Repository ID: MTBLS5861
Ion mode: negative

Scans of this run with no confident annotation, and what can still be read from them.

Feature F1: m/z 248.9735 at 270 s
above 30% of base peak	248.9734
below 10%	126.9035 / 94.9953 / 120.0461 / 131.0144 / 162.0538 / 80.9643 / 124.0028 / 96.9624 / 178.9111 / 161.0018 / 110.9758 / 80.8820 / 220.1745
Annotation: Not annotated.

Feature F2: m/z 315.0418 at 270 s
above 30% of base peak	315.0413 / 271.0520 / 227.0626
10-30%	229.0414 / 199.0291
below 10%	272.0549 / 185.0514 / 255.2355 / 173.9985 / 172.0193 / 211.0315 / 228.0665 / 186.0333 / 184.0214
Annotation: Neutral losses: CO2 to 271.0520, C3H2O3 to 229.0414. Ranked ion formulas (unconfirmed): C10H11N4O6S- (score 0.67, explains 80%). If right, neutral C10H12N4O6S, [M-H]-. Assuming C10H11N4O6S-: assigned ions: 271.0520 C9H11N4O4S-, 229.0414 C7H9N4O3S-, 227.0626 C8H11N4O2S-, 186.0333 C6H8N3O2S-, 173.9985 C4H4N3O3S-, 172.0193 C5H6N3O2S-.

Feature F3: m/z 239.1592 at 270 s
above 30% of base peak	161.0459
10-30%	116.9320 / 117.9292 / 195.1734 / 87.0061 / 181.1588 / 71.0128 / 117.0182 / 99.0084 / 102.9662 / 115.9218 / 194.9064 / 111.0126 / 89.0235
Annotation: No annotation. The spectrum may be mixed.

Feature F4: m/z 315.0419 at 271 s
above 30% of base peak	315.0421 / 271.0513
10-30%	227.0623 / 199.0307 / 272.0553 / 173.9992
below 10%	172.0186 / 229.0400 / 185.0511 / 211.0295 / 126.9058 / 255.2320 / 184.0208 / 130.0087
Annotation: Neutral losses: CO2 to 271.0513. Ranked ion formulas (unconfirmed): C10H11N4O6S- (score 0.68, explains 77%). If right, neutral C10H12N4O6S, [M-H]-. Assuming C10H11N4O6S-: main product ions: 271.0513 C9H11N4O4S-, 229.0400 C7H9N4O3S-, 227.0623 C8H11N4O2S-, 199.0307 C6H7N4O2S-, 172.0186 C5H6N3O2S-.

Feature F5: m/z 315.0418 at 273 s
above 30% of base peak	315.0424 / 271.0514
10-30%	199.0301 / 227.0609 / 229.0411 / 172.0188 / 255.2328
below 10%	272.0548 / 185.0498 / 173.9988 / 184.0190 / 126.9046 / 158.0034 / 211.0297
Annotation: Neutral losses: CO2 to 271.0514, C3H2O3 to 229.0411. Ranked ion formulas (unconfirmed): C10H11N4O6S- (score 0.66, explains 80%). If right, neutral C10H12N4O6S, [M-H]-. Assuming C10H11N4O6S-: fragment formulas: 271.0514 C9H11N4O4S-, 229.0411 C7H9N4O3S-, 227.0609 C8H11N4O2S-, 185.0498 C6H9N4OS-, 184.0190 C6H6N3O2S-, 173.9988 C4H4N3O3S-, 172.0188 C5H6N3O2S-, 158.0034 C4H4N3O2S-.

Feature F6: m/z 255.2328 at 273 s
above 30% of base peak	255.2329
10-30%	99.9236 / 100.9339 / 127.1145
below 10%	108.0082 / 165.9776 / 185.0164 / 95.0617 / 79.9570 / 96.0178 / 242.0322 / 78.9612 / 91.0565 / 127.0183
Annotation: The ion at 127.1145 would be the monomer if this is a proton-bound dimer.

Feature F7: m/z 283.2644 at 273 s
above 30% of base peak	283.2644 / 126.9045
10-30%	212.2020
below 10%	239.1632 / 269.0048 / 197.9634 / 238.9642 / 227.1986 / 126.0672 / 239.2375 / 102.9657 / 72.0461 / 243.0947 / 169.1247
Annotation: Neutral losses: C4H8 to 227.1986.

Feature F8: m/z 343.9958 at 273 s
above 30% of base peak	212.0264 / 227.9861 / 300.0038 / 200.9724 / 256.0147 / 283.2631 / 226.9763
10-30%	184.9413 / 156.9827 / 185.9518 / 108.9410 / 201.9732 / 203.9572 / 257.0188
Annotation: Neutral losses: CO2 to 300.0038.

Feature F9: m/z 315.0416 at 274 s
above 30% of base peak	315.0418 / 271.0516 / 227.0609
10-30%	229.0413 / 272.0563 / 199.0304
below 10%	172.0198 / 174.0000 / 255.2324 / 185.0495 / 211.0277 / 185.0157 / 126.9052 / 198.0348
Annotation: Neutral losses: CO2 to 271.0516, C3H2O3 to 229.0413. Ranked ion formulas (unconfirmed): C10H11N4O6S- (score 0.69, explains 80%). If right, neutral C10H12N4O6S, [M-H]-. Assuming C10H11N4O6S-: main product ions: 271.0516 C9H11N4O4S-, 229.0413 C7H9N4O3S-, 227.0609 C8H11N4O2S-, 199.0304 C6H7N4O2S-, 185.0495 C6H9N4OS-, 172.0198 C5H6N3O2S-.

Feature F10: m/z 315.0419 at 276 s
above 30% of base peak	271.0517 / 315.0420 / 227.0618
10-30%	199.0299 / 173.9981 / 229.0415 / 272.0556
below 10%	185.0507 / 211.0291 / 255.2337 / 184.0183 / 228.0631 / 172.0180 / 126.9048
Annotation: Neutral losses: CO2 to 271.0517, C3H2O3 to 229.0415. Ranked ion formulas (unconfirmed): C10H11N4O6S- (score 0.66, explains 78%). If right, neutral C10H12N4O6S, [M-H]-. Assuming C10H11N4O6S-: assigned ions: 271.0517 C9H11N4O4S-, 227.0618 C8H11N4O2S-, 185.0507 C6H9N4OS-, 184.0183 C6H6N3O2S-, 173.9981 C4H4N3O3S-.

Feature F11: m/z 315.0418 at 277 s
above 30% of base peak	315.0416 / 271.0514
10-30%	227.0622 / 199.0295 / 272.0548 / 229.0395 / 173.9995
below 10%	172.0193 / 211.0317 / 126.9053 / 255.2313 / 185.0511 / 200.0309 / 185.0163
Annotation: Neutral losses: CO2 to 271.0514, C3H2O3 to 229.0395. Ranked ion formulas (unconfirmed): C10H11N4O6S- (score 0.69, explains 74%). If right, neutral C10H12N4O6S, [M-H]-. Assuming C10H11N4O6S-: fragments: 271.0514 C9H11N4O4S-, 229.0395 C7H9N4O3S-, 227.0622 C8H11N4O2S-, 172.0193 C5H6N3O2S-.

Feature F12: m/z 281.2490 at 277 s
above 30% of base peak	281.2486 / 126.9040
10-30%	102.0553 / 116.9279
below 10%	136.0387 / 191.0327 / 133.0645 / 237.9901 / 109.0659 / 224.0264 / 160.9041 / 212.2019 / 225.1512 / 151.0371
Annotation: Not annotated.

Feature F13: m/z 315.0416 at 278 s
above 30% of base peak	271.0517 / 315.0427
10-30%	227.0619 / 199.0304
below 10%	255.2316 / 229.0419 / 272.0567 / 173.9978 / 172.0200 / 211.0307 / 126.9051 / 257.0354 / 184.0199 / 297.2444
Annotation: Neutral losses: CO2 to 271.0517. Ranked ion formulas (unconfirmed): C10H11N4O6S- (score 0.41, explains 70%).

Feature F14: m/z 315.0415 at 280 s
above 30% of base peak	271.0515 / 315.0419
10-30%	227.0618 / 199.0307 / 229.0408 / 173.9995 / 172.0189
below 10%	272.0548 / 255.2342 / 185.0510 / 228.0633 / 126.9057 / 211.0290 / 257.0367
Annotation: Neutral losses: CO2 to 271.0515, C3H2O3 to 229.0408. Ranked ion formulas (unconfirmed): C10H11N4O6S- (score 0.64, explains 78%). If right, neutral C10H12N4O6S, [M-H]-. Assuming C10H11N4O6S-: assigned ions: 271.0515 C9H11N4O4S-, 229.0408 C7H9N4O3S-, 227.0618 C8H11N4O2S-, 199.0307 C6H7N4O2S-, 185.0510 C6H9N4OS-, 172.0189 C5H6N3O2S-.

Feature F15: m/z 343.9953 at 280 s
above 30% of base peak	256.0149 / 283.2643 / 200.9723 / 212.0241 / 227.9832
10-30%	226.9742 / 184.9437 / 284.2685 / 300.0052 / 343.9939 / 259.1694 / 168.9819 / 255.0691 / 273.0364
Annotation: Neutral losses: CO2 to 300.0052.

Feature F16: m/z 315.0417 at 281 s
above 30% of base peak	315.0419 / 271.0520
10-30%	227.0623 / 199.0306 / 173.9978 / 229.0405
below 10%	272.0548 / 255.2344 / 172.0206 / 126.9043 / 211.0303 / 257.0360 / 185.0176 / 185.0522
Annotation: Neutral losses: CO2 to 271.0520, C3H2O3 to 229.0405. Ranked ion formulas (unconfirmed): C10H11N4O6S- (score 0.71, explains 77%). If right, neutral C10H12N4O6S, [M-H]-. Assuming C10H11N4O6S-: fragments: 271.0520 C9H11N4O4S-, 257.0360 C8H9N4O4S-, 229.0405 C7H9N4O3S-, 227.0623 C8H11N4O2S-, 199.0306 C6H7N4O2S-, 173.9978 C4H4N3O3S-.

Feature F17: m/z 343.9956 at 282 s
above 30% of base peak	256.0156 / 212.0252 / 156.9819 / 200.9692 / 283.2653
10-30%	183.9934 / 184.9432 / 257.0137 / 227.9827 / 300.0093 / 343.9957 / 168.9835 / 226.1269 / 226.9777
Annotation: Ranked ion formulas (unconfirmed): C8H12NO10P2- (score 0.22, explains 73%).

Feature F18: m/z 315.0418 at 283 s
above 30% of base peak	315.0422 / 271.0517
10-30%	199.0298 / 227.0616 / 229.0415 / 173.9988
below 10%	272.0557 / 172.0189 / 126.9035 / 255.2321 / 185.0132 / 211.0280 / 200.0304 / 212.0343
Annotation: Neutral losses: CO2 to 271.0517, C3H2O3 to 229.0415. Ranked ion formulas (unconfirmed): C10H11N4O6S- (score 0.69, explains 75%). If right, neutral C10H12N4O6S, [M-H]-. Assuming C10H11N4O6S-: peaks explained: 271.0517 C9H11N4O4S-, 227.0616 C8H11N4O2S-, 173.9988 C4H4N3O3S-, 172.0189 C5H6N3O2S-.

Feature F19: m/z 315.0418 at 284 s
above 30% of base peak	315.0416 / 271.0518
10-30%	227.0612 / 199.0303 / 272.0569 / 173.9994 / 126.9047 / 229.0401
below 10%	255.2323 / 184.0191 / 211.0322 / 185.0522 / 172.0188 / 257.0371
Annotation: Neutral losses: CO2 to 271.0518, C3H2O3 to 229.0401. Ranked ion formulas (unconfirmed): C10H11N4O6S- (score 0.54, explains 75%). If right, neutral C10H12N4O6S, [M-H]-. Assuming C10H11N4O6S-: peaks explained: 271.0518 C9H11N4O4S-, 229.0401 C7H9N4O3S-, 227.0612 C8H11N4O2S-, 199.0303 C6H7N4O2S-, 184.0191 C6H6N3O2S-, 172.0188 C5H6N3O2S-.

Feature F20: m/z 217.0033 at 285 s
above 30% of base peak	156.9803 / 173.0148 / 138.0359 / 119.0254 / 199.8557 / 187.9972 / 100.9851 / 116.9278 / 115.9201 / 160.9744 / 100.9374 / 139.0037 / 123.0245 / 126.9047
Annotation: Neutral losses: C2H4O2 to 156.9803, H3PO4 to 119.0254.

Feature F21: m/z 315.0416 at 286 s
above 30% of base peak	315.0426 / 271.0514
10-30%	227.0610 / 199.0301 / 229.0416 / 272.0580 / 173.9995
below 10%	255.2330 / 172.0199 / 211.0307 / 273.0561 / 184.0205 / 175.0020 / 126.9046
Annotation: Neutral losses: CO2 to 271.0514, C3H2O3 to 229.0416. Ranked ion formulas (unconfirmed): C10H11N4O6S- (score 0.61, explains 80%). If right, neutral C10H12N4O6S, [M-H]-. Assuming C10H11N4O6S-: fragments: 271.0514 C9H11N4O4S-, 227.0610 C8H11N4O2S-, 211.0307 C7H7N4O2S-.

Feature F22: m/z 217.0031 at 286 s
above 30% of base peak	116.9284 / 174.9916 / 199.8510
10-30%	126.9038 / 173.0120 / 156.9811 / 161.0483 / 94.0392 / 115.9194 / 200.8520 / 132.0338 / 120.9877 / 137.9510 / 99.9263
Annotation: Neutral losses: C2H2O to 174.9916, CO2 to 173.0120, C2H4O2 to 156.9811.

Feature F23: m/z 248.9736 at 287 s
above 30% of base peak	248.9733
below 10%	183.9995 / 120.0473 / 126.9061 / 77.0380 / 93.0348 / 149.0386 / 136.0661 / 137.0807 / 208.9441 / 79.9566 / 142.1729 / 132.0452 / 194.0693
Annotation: No confident match or formula.

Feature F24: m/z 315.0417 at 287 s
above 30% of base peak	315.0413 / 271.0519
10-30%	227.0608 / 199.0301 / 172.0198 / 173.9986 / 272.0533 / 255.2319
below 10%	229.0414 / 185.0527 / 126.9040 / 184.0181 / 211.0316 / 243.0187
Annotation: Neutral losses: CO2 to 271.0519. Ranked ion formulas (unconfirmed): C10H11N4O6S- (score 0.64, explains 82%). If right, neutral C10H12N4O6S, [M-H]-. Assuming C10H11N4O6S-: fragments: 271.0519 C9H11N4O4S-, 229.0414 C7H9N4O3S-, 227.0608 C8H11N4O2S-, 184.0181 C6H6N3O2S-, 173.9986 C4H4N3O3S-, 172.0198 C5H6N3O2S-.

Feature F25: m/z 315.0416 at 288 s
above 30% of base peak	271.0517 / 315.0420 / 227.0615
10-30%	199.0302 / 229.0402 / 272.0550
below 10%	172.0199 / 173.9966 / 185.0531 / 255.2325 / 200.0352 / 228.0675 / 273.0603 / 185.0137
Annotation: Neutral losses: CO2 to 271.0517, C3H2O3 to 229.0402. Ranked ion formulas (unconfirmed): C10H11N4O6S- (score 0.68, explains 75%). If right, neutral C10H12N4O6S, [M-H]-. Assuming C10H11N4O6S-: assigned ions: 271.0517 C9H11N4O4S-, 229.0402 C7H9N4O3S-, 227.0615 C8H11N4O2S-, 173.9966 C4H4N3O3S-.

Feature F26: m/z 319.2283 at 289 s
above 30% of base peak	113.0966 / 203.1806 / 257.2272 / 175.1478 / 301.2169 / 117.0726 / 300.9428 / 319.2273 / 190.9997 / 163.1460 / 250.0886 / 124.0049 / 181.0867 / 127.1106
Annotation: Tentative composition C20H31O3-. Some main peaks are unassigned, so the spectrum may be mixed.

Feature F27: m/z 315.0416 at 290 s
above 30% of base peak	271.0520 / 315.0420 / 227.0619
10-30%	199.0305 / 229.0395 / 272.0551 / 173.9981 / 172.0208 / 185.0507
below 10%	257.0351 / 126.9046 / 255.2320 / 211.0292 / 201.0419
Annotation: Neutral losses: CO2 to 271.0520, C3H2O3 to 229.0395. Ranked ion formulas (unconfirmed): C10H11N4O6S- (score 0.72, explains 78%). If right, neutral C10H12N4O6S, [M-H]-. Assuming C10H11N4O6S-: main product ions: 271.0520 C9H11N4O4S-, 257.0351 C8H9N4O4S-, 229.0395 C7H9N4O3S-, 227.0619 C8H11N4O2S-, 199.0305 C6H7N4O2S-, 185.0507 C6H9N4OS-, 173.9981 C4H4N3O3S-.

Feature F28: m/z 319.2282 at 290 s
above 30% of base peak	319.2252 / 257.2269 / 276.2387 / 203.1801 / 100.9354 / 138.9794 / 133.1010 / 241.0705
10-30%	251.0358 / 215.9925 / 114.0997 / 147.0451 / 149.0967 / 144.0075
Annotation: Tentative composition C20H31O3-. Some main peaks are unassigned, so the spectrum may be mixed.

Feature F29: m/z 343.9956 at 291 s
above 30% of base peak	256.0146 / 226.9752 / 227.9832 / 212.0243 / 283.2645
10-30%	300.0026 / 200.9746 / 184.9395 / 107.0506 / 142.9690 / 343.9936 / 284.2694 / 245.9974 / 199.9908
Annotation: Neutral losses: CO2 to 300.0026.
